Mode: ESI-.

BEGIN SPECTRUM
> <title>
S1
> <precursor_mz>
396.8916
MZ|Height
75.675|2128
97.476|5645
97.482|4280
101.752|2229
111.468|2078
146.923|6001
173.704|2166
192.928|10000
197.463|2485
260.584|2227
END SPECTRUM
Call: Reads as inorganic or metal-containing ion. A better scan would help confirm this. Estimated probability 0.78. Elutes at 165 s. CE 25.

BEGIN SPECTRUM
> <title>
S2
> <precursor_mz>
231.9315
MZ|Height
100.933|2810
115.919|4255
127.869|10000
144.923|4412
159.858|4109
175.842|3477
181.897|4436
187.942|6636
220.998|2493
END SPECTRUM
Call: Reads as inorganic or metal-containing ion. Estimated probability 0.80. Elutes at 166 s. CE 25.

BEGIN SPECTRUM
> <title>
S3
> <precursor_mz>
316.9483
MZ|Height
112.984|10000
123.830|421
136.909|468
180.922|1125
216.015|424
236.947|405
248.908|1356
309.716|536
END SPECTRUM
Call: Reads as inorganic or metal-containing ion. Estimated probability 0.80. Elutes at 167 s. CE 25.

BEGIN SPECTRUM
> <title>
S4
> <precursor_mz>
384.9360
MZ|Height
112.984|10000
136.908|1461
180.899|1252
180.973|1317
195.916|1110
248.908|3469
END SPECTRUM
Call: Likely salt cluster ion: C6O6F9Na2-. Estimated probability 0.94. Elutes at 167 s. CE 25.

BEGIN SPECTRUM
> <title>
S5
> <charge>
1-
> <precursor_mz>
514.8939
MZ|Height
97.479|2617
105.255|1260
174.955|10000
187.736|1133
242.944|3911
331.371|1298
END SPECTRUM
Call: Reads as inorganic or metal-containing ion. A better scan would help confirm this. Estimated probability 0.78. Elutes at 169 s. CE 25.

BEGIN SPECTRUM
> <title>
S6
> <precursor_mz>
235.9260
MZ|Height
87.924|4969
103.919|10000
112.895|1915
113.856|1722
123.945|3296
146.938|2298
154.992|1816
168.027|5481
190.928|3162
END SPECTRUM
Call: Reads as inorganic or metal-containing ion. Estimated probability 0.80. Elutes at 170 s. CE 25.

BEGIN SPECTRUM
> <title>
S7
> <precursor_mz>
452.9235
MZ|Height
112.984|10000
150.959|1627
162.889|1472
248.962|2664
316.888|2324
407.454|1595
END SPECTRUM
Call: Reads as inorganic or metal-containing ion. Estimated probability 0.80. Elutes at 170 s. CE 25.

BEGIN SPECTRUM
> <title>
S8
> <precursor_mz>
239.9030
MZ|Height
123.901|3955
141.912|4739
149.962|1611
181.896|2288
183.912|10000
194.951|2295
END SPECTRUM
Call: Reads as inorganic or metal-containing ion. Estimated probability 0.80. Elutes at 171 s. CE 25.

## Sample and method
Species: Homo sapiens
MS platform: Thermo Q Exactive Orbitrap
Run details: a blank or control run
Sample: medium: DMEM with 10% fetal bovine serum; extract: methanol-chloroform lipid extraction; method: negative ion mode; strain: RCC4; material: renal cancer cells; genotype: control shRNA (shNC)
Study: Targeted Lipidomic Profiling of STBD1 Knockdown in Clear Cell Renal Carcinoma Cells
